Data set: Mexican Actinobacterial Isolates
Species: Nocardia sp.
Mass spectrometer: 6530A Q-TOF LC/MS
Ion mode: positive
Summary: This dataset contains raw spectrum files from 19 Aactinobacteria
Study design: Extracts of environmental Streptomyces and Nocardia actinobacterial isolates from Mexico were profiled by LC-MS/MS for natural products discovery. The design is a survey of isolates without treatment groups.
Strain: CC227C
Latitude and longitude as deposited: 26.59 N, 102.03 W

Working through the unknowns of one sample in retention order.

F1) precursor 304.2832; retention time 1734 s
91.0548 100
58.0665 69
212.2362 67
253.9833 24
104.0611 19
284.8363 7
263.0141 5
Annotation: Formula candidates: C17H38NO3+, score 0.55. Assuming C17H38NO3+: fragment formulas: 212.2362 C14H30N+, 91.0548 C7H7+, 58.0665 C3H8N+.

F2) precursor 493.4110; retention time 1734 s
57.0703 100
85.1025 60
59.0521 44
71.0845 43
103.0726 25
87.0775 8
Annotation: Low-mass fragments fit 85.1025 C6H13+, 71.0845 C5H11+, 57.0703 C4H9+.

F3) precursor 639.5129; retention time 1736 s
85.1013 100 = C6H13+
115.0846 64
71.0858 54 = C5H11+
89.0607 48
59.0499 38 = C3H7O+
57.0691 33 = C4H9+
366.3142 22
99.1156 18 = C7H15+
139.0872 18
175.1514 14
Annotation: Best ion formula, uncertain: C34H71O10+. Another ion of the same compound would help confirm this. Estimated probability 0.54.

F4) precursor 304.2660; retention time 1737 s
91.0547 100 = C7H7+
212.2346 37 = C14H30N+ loss of C6H4O
71.0871 23 = C5H11+
58.0654 23 = C3H8N+
212.9756 8
215.9385 6
Annotation: C20H34NO+; most likely C20H33NO as [M+H]+. No structure assigned. Estimated probability 0.83.
Candidates for C20H33NO [M+H]+, with the chance of each: N-benzyltridecanamide, CCCCCCCCCCCCC(=O)NCc1ccccc1 (in silico) 0.13 | N-(4-phenylbutyl)decanamide, CCCCCCCCCC(=O)NCCCCc1ccccc1 0.04 | other 0.83

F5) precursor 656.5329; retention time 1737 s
57.0692 100 = C4H9+
89.0589 84
73.0645 67 = C4H9O+
87.0459 47
85.1012 44 = C6H13+
115.0836 41
117.0854 41
87.0782 36
59.0475 36 = C3H7O+
222.1600 34
Annotation: [M+NH4]+ of C34H70O10; a weak lead is CCCCCCCCCCCCCCCCOCCOCCOCCOCCOCCOCCOCCOCCOCCO or something close to it. Class: Organooxygen compounds. Estimated probability 0.60.
Candidates for C34H70O10 [M+NH4]+, with the chance of each: CCCCCCCCCCCCCCCCOCCOCCOCCOCCOCCOCCOCCOCCOCCO 0.60 | other 0.40

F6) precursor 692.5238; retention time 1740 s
371.2256 100
71.0849 62 = C5H11+
109.1028 53 = C8H13+
69.0693 46 = C5H9+
95.0851 35 = C7H11+
57.0680 33 = C4H9+
123.1160 30 = C9H15+
111.1296 29
85.1015 27 = C6H13+
83.0872 23 = C6H11+
Annotation: Ion formula C37H75NO8P+; adduct and structure open. Estimated probability 0.97.

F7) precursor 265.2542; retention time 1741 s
95.0842 100 = C7H11+ loss of C11H22O
97.1016 66 = C7H13+ loss of C11H20O
83.0848 34 = C6H11+ loss of C12H22O
69.0689 12 = C5H9+ loss of C13H24O
123.1106 8
85.1092 4
55.9646 4
Annotation: C18H33O+; most likely C18H32O as [M+H]+. No structure assigned. Estimated probability 0.87.

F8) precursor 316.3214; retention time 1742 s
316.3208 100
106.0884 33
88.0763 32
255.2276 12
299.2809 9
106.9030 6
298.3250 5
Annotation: Best ion formula, uncertain: C19H42NO2+. This scan alone may not settle the call.

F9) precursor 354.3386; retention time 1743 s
83.0854 100 = C6H11+
95.0869 87 = C7H11+
69.0703 50 = C5H9+
81.0656 33
93.0693 29 = C7H9+
91.0631 23
97.1007 22 = C7H13+
72.0785 21
179.1710 20
121.1023 15 = C9H13+
Annotation: Best ion formula, uncertain: C22H44NO2+. Estimated probability 0.81.

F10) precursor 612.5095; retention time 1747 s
89.0586 100
71.0833 76
85.1028 69 = C6H13+
57.0677 38
73.0619 32
87.0776 32
87.0450 27 = C4H7O2+
479.4290 14
147.1223 6
555.1973 5
Annotation: Best ion formula, uncertain: C32H70NO9+. Another ion of the same compound would help confirm this. Estimated probability 0.74.

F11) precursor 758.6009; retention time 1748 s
71.0850 100 = C5H11+
85.1003 80 = C6H13+
59.0479 49 = C3H7O+
89.0585 27 = C4H9O2+
138.1046 13
57.0706 10 = C4H9+
85.9358 4
70.9477 4
Annotation: C39H84NO12+; most likely C39H80O12 as [M+NH4]+. No structure assigned. Class: Organooxygen compounds. Estimated probability 0.86.
Candidates for C39H80O12 [M+NH4]+, with the chance of each: CCCCCCCCCCCCOCC(C)OCC(C)OCC(C)OCC(C)OCC(C)OCCOCCOCCOCCOCCOCCO 0.49 | other 0.51

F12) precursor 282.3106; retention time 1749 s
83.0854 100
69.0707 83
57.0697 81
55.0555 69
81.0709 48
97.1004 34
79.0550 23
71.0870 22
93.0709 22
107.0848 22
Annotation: Low-mass fragments fit 81.0709 C6H9+, 79.0550 C6H7+, 71.0870 C5H11+, 69.0707 C5H9+, 57.0697 C4H9+, 55.0555 C4H7+.

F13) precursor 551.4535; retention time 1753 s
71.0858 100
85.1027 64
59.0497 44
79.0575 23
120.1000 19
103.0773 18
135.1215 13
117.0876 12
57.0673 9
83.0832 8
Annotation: Low-mass fragments fit 120.1000 C5H14NO2+, 85.1027 C6H13+, 71.0858 C5H11+, 59.0497 C3H7O+.

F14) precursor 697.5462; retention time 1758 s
71.0849 100 = C5H11+
117.0922 41 = C6H13O2+
95.0850 29 = C7H11+
57.0694 25 = C4H9+
218.1504 19
85.0977 17
59.0503 7 = C3H7O+
Annotation: Best ion formula, uncertain: C37H77O11+. Another ion of the same compound would help confirm this. Estimated probability 0.89.

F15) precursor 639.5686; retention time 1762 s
115.0856 100 = C5H11N2O+
133.0920 31
70.0636 22 = C4H8N+
116.0698 21 = C5H10NO2+
366.3025 18 = C22H40NO3+
371.3064 15
123.1170 14 = C9H15+
329.3001 11
135.1195 10
352.2973 10
Annotation: Best ion formula, uncertain: C38H75N2O5+. Class: Carboxylic acids and derivatives. This scan alone may not settle the call. Estimated probability 0.71.
Candidates for C38H74N2O5 [M+H]+, with the chance of each: 5-amino-2-(9-undecanoyloxydocosanoylamino)pentanoic acid, CCCCCCCCCCCCCC(CCCCCCCC(=O)NC(CCCN)C(=O)O)OC(=O)CCCCCCCCCC 0.09 | 5-amino-2-(9-decanoyloxytricosanoylamino)pentanoic acid, CCCCCCCCCCCCCCC(CCCCCCCC(=O)NC(CCCN)C(=O)O)OC(=O)CCCCCCCCC 0.06 | 5-amino-2-(7-tricosanoyloxydecanoylamino)pentanoic acid, CCCCCCCCCCCCCCCCCCCCCCC(=O)OC(CCC)CCCCCC(=O)NC(CCCN)C(=O)O 0.05 | CCCCCCCCCCCCCCC(=O)OC(CCCCCCCCC)CCCCCCCC(=O)NC(CCCN)C(=O)O 0.04 | 5-amino-2-(9-dodecanoyloxyhenicosanoylamino)pentanoic acid, CCCCCCCCCCCCC(CCCCCCCC(=O)NC(CCCN)C(=O)O)OC(=O)CCCCCCCCCCC 0.03 | other 0.73

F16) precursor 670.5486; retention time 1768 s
89.0604 100
58.0756 67
71.0869 55 = C5H11+
70.0649 36
99.1122 36
59.0508 33 = C3H7O+
57.0314 23
57.0675 22
Annotation: Best ion formula, uncertain: C35H76NO10+. Estimated probability 0.74.

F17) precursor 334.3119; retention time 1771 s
81.0703 100 = C6H9+
67.0514 43
93.0697 36 = C7H9+
58.0651 35 = C3H8N+
147.1049 31
71.0452 31
69.0654 31
317.2868 20 = C22H37O+ loss of NH3
55.0519 19
92.0560 18
Annotation: Ion formula C22H40NO+; adduct and structure open. This scan alone may not settle the call. Estimated probability 0.97.

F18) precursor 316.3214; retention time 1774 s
316.3229 100 = C19H42NO2+ (precursor)
106.0878 47 = C4H12NO2+
70.0656 13 = C4H8N+
Annotation: C19H42NO2+; most likely C19H41NO2 as [M+H]+. No structure assigned. This scan alone may not settle the call. Estimated probability 0.84.
Candidates, with the chance of each: 2-[2-hydroxyethyl(pentadecyl)amino]ethanol, CCCCCCCCCCCCCCCN(CCO)CCO as [M+H]+ 0.30 | FA 19:0, CCCCCCCCCCCCCCCCCCC(=O)O as [M+NH4]+ 0.11 | Methyl stearate, CCCCCCCCCCCCCCCCCC(=O)OC as [M+NH4]+ 0.10 | other 0.49

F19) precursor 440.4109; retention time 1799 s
283.2628 100 = C18H35O2+ loss of C9H19NO
340.3267 71
62.0609 25 = C2H8NO+
219.0774 5
Annotation: Best ion formula, uncertain: C27H54NO3+. Estimated probability 0.51.

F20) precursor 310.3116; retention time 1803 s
93.0685 100 = C7H9+
83.0858 90 = C6H11+
97.1013 82 = C7H13+
69.0688 77 = C5H9+
57.0350 58 = C3H5O+
135.1201 57
125.0954 45 = C8H13O+ loss of C12H27N
97.0638 44 = C6H9O+
57.0707 42 = C4H9+
114.0903 40 = C6H12NO+ loss of C14H28
Annotation: C20H40NO+; most likely C20H39NO as [M+H]+. No structure assigned. Estimated probability 0.81.

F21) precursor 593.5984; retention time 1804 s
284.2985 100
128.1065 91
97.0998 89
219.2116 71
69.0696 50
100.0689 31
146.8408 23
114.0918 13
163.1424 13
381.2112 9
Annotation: Low-mass fragments fit 163.1424 C7H19N2O2+, 97.0998 C7H13+, 69.0696 C5H9+.

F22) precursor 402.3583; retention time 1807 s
283.2603 100 = C18H35O2+ loss of C5H13NO2
283.2146 18
71.0857 17 = C5H11+
283.4485 9
216.3168 5
283.5903 4
284.3951 3
Annotation: Ion formula C23H48NO4+; adduct and structure open. Estimated probability 0.92.

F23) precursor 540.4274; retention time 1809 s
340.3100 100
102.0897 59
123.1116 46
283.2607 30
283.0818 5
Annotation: Best ion formula, uncertain: C31H58NO6+. Some main peaks are unassigned, so the spectrum may be mixed.

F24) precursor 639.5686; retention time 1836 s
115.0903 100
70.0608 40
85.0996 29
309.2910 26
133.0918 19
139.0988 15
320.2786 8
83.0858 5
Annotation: Best ion formula, uncertain: C38H75N2O5+. This scan alone may not settle the call. Some main peaks are unassigned, so the spectrum may be mixed.

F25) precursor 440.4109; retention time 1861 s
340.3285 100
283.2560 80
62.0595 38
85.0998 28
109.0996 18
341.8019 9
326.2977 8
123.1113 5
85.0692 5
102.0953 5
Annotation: Ion formula C27H54NO3+; adduct and structure open. This scan alone may not settle the call. Some main peaks are unassigned, so the spectrum may be mixed.

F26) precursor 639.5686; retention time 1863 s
115.0864 100 = C5H11N2O+
116.0690 51 = C5H10NO2+
385.3466 29
315.1444 24
347.3058 10 = C22H39N2O+
401.3231 10 = C23H45O5+
97.1004 5 = C7H13+
Annotation: C38H75N2O5+; most likely C38H74N2O5 as [M+H]+. No structure assigned. Class: Carboxylic acids and derivatives. Estimated probability 0.74.
Candidates for C38H74N2O5 [M+H]+, with the chance of each: 5-amino-2-(9-decanoyloxytricosanoylamino)pentanoic acid, CCCCCCCCCCCCCCC(CCCCCCCC(=O)NC(CCCN)C(=O)O)OC(=O)CCCCCCCCC 0.14 | 5-amino-2-(9-undecanoyloxydocosanoylamino)pentanoic acid, CCCCCCCCCCCCCC(CCCCCCCC(=O)NC(CCCN)C(=O)O)OC(=O)CCCCCCCCCC 0.06 | 5-amino-2-(9-dodecanoyloxyhenicosanoylamino)pentanoic acid, CCCCCCCCCCCCC(CCCCCCCC(=O)NC(CCCN)C(=O)O)OC(=O)CCCCCCCCCCC 0.06 | 5-amino-2-(9-tridecanoyloxyicosanoylamino)pentanoic acid, CCCCCCCCCCCCC(=O)OC(CCCCCCCCCCC)CCCCCCCC(=O)NC(CCCN)C(=O)O 0.04 | CCCCCCCCCCCCCC(=O)OC(CCCCCCCCCC)CCCCCCCC(=O)NC(CCCN)C(=O)O 0.04 | other 0.66

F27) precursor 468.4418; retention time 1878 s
368.3494 100 = C23H46NO2+ loss of C6H12O
311.2957 20 = C20H39O2+ loss of C9H19NO
183.1751 6 = C12H23O+
62.0712 5
Annotation: Best ion formula, uncertain: C29H58NO3+. Estimated probability 0.67.

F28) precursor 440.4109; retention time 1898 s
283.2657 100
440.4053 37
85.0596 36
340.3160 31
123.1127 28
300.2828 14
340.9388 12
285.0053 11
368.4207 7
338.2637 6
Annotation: Ion formula C27H54NO3+; adduct and structure open. This scan alone may not settle the call.

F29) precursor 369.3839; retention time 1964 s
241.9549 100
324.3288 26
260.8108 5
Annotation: Best ion formula, uncertain: C23H49N2O+. Some main peaks are unassigned, so the spectrum may be mixed.

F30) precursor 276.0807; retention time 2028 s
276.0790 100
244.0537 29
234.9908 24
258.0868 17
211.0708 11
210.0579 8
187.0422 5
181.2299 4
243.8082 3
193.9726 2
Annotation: Best ion formula, uncertain: C13H14N3O2S+. This scan alone may not settle the call.

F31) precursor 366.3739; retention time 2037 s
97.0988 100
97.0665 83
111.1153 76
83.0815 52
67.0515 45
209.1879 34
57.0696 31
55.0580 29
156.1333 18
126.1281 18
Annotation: Best ion formula, uncertain: C24H48NO+. Some main peaks are unassigned, so the spectrum may be mixed.

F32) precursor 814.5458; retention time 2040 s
111.1161 100 = C8H15+
537.4832 77
81.0681 73 = C6H9+
137.1279 62
184.0703 58
95.0825 57
85.0624 54
71.0868 54 = C5H11+
69.0708 35 = C5H9+
124.9957 31
Annotation: Best ion formula, uncertain: C40H81NO13P+. Estimated probability 0.58.

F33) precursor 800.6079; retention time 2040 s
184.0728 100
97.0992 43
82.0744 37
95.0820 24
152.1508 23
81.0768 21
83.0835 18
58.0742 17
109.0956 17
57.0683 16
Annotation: Low-mass fragments fit 97.0992 C7H13+, 83.0835 C6H11+, 57.0683 C4H9+.

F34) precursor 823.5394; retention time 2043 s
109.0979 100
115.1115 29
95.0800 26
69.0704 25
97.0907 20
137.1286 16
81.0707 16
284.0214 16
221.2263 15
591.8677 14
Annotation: Low-mass fragments fit 81.0707 C6H9+, 69.0704 C5H9+.
